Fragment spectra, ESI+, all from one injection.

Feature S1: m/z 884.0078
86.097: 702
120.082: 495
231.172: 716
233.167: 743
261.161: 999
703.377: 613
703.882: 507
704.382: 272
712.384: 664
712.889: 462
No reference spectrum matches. No formula scored well. Fragments with one fitting formula: 120.082 C8H10N+, 86.097 C5H12N+. tR 290 s.

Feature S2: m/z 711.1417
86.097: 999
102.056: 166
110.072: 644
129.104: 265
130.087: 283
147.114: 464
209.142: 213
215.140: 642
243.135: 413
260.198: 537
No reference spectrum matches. No formula scored well. Fragments with one fitting formula: 129.104 C6H13N2O+, 102.056 C4H8NO2+, 86.097 C5H12N+. tR 290 s.

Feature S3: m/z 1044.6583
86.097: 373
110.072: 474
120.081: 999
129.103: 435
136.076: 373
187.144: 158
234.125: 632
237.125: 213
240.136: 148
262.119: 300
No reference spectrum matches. No formula scored well. Fragments with one fitting formula: 120.081 C8H10N+, 110.072 C5H8N3+, 86.097 C5H12N+. tR 291 s.

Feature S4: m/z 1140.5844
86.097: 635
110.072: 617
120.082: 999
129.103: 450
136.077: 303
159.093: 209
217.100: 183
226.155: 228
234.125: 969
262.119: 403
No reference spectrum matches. No formula scored well. Fragments with one fitting formula: 136.077 C8H10NO+, 120.082 C8H10N+, 86.097 C5H12N+. tR 292 s.

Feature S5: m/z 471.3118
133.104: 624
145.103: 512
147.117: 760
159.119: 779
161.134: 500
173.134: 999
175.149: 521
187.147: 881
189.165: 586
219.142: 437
Ion formula C29H43O5+; adduct and structure open. This scan alone may not settle the call. tR 293 s.

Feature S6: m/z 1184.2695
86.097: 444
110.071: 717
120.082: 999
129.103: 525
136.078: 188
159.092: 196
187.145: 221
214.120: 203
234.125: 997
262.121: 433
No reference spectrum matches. No formula scored well. Fragments with one fitting formula: 159.092 C10H11N2+, 120.082 C8H10N+, 110.071 C5H8N3+, 86.097 C5H12N+. tR 293 s.

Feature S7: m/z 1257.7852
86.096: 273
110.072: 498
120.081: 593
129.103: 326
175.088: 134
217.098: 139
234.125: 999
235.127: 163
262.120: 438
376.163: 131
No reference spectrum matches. No formula scored well. Fragments with one fitting formula: 120.081 C8H10N+, 86.096 C5H12N+. tR 294 s.

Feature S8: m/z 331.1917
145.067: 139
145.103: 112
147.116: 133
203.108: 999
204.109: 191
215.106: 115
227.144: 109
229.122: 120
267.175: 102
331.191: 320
Ion C20H27O4+, likely [M+H]+ of C20H26O4; structure open. (p = 0.76). tR 310 s.
Assigned peaks: 145.103 C11H13+ | 203.108 C13H15O2+ | 227.144 C16H19O+ | 229.122 C15H17O2+ | 267.175 C19H23O+ | 331.191 C20H27O4+ precursor

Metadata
Species: Mus musculus
Instrument: maXis
Preparation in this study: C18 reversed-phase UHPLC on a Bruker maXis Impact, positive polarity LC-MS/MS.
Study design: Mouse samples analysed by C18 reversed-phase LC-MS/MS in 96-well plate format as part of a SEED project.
This injection: method: C18 reversed-phase UHPLC, positive mode, maXis Impact
Title: SEED - select analysis files
Tags: SEED
MassIVE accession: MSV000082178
